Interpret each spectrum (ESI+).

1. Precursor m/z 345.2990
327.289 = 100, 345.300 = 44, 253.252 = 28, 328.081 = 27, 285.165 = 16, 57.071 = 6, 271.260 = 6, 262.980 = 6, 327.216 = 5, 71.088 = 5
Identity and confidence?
Tentatively the lipid MG 17:0 (C20H40O4, [M+H]+). RT = 199 s.
Annotated peaks: 345.300 = precursor; 327.289 = C20H39O3+ (loss of H2O); 253.252 = C17H33O+ (loss of C3H8O3)

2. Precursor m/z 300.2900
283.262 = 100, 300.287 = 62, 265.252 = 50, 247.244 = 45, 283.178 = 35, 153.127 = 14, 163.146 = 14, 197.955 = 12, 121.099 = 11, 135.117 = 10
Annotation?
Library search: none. No confident formula. Precursor loses H2O + NH3 to 265.252. RT = 204 s

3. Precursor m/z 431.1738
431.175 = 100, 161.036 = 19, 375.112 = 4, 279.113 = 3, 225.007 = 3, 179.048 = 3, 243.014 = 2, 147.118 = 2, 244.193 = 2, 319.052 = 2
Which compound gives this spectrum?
Ion formula probably C20H33O6P2+. RT = 200 s.
Ranked candidates for C20H32O6P2 [M+H]+: COP1OCC2(CO1)COP(Oc1ccc(C(C)(C)C)cc1C(C)(C)C)OC2 (in silico) 0.17; other 0.83
Annotated peaks: 431.175 = precursor; 375.112 = C16H25O6P2+ (loss of C4H8); 225.007 = C6H11O5P2+; 161.036 = C6H10O3P+

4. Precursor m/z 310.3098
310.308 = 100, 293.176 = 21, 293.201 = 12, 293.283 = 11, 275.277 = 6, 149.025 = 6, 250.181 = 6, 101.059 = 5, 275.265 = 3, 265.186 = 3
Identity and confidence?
Ion formula C20H40NO+; adduct and structure open. A better scan would help confirm this. RT = 222 s

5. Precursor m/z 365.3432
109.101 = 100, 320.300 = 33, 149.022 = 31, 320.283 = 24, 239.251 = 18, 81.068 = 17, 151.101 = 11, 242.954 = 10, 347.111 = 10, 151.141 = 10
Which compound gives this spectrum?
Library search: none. No confident formula. By mass alone: 109.101 C8H13+. RT = 222 s

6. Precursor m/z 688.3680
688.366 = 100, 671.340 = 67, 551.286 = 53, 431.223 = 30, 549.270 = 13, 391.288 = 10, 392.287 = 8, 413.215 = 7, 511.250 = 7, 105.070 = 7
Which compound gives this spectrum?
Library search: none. No confident formula. Precursor loses NH3 to 671.340. By mass alone: 105.070 C8H9+. RT = 223 s

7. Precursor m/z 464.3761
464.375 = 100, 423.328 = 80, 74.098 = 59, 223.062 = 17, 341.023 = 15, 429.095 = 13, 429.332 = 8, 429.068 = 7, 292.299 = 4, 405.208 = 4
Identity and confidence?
Ion formula probably C28H50NO4+. A better scan would help confirm this. RT = 205 s

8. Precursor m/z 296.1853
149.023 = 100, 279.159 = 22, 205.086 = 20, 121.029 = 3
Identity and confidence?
Tentatively Dibutyl phthalate, CCCCOC(=O)c1ccccc1C(=O)OCCCC or a related isomer (C16H22O4, [M+NH4]+). RT = 204 s.
Ranked candidates for C16H22O4 [M+NH4]+: Dibutyl phthalate, CCCCOC(=O)c1ccccc1C(=O)OCCCC 0.53; Diisobutyl phthalate, CC(C)COC(=O)c1ccccc1C(=O)OCC(C)C 0.03; other 0.44
Annotated peaks: 279.159 = C16H23O4+ (loss of NH3); 149.023 = C8H5O3+

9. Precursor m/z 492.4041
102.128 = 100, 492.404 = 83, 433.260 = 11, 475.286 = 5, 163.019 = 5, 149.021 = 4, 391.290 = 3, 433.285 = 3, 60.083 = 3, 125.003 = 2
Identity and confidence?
Ion formula probably C30H54NO4+. A better scan would help confirm this. RT = 208 s.
Annotated peaks: 492.404 = precursor; 102.128 = C6H16N+

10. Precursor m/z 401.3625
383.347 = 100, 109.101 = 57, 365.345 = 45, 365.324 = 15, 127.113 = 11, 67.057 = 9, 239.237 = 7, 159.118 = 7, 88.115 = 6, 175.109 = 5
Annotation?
Ion formula probably C24H49O4+. This ion alone may not settle the call. RT = 223 s

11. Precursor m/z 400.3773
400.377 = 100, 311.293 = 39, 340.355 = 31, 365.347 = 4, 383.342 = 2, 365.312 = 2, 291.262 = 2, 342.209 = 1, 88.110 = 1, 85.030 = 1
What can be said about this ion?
Ion formula C24H50NO3+; adduct and structure open. A better scan would help confirm this. RT = 195 s.
Annotated peaks: 400.377 = precursor; 311.293 = C20H39O2+ (loss of C4H11NO)

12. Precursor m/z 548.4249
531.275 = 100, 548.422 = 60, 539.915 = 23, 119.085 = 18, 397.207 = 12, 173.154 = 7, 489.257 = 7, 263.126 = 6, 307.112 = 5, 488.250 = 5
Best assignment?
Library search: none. No confident formula. By mass alone: 173.154 C10H21O2+, 119.085 C9H11+. RT = 205 s

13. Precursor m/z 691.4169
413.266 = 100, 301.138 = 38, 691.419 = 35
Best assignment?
Ion formula probably C40H60NaO8+. RT = 211 s

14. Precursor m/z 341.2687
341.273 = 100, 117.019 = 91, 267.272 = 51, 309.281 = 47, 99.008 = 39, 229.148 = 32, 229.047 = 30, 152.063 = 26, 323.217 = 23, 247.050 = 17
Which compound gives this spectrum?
Ion formula C20H37O4+; adduct and structure open. A better scan would help confirm this. RT = 209 s

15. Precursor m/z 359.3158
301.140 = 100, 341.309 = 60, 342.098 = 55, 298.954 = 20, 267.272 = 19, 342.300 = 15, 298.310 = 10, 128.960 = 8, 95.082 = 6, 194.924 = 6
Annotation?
Ion formula C21H43O4+; adduct and structure open. A better scan would help confirm this. RT = 224 s

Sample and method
This injection: run type: pooled QC
Study: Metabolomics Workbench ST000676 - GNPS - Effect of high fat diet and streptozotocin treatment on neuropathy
